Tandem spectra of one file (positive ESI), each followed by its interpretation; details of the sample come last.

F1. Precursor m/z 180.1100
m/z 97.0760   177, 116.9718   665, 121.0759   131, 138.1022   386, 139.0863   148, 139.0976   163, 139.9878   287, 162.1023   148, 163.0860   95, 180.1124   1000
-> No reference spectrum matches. Formula: undetermined. Retention 347 s.

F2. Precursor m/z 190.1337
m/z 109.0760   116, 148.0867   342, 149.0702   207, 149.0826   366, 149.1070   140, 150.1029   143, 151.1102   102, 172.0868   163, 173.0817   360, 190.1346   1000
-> Ion formula probably C11H16N3+. Confidence 0.51. Retention 347 s.
Annotated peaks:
m/z 190.1346 C11H16N3+ precursor
m/z 151.1102 C8H13N3+•
m/z 150.1029 C8H12N3+ (C3H4 lost)
m/z 149.1070 C9H13N2+ (C2H3N lost)
m/z 148.0867 C8H10N3+ (C3H6 lost)
m/z 109.0760 C6H9N2+ (C5H7N lost)

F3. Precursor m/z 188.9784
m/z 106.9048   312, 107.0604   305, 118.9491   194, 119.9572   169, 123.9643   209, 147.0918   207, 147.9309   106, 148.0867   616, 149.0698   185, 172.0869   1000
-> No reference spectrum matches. Formula: undetermined. Retention 326 s.

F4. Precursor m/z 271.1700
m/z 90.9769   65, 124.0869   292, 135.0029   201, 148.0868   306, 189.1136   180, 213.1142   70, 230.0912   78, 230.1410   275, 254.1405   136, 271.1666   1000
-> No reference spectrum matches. Formula: undetermined. Retention 350 s.

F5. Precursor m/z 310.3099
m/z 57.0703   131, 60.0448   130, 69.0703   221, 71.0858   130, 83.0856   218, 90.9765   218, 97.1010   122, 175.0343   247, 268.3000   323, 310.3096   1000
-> Likely formula C20H39NO ([M+H]+, ion C20H40NO+). Confidence 0.83. Retention 329 s.
Chance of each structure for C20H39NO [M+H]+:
N-[(Z)-octadec-9-enyl]acetamide, CCCCCCCCC=CCCCCCCCCNC(C)=O (33%)
none of these (67%)
Annotated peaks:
m/z 310.3096 C20H40NO+ precursor
m/z 268.3000 C18H38N+ (C2H2O lost)
m/z 97.1010 C7H13+
m/z 83.0856 C6H11+
m/z 71.0858 C5H11+
m/z 69.0703 C5H9+
m/z 60.0448 C2H6NO+
m/z 57.0703 C4H9+

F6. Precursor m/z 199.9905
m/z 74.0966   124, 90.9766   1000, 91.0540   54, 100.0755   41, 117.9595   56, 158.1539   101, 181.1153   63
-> Likely inorganic or metal-containing ion. Confidence 0.80. Retention 327 s.

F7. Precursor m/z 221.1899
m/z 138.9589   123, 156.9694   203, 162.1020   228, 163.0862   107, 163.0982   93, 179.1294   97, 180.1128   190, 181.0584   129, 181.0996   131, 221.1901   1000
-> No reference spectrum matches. Formula: undetermined. Retention 346 s.

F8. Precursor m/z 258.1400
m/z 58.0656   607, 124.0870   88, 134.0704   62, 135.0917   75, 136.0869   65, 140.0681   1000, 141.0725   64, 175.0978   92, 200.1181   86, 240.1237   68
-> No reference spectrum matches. Formula: undetermined. Retention 355 s.

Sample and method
Instrument: Q Exactive
Method: C18 RP-UHPLC positive, Q Exactive
Run type: blank
Study: cheese cultures - Jan 2018
Keywords: cheese, bacteria, fungi, untargeted
Accession: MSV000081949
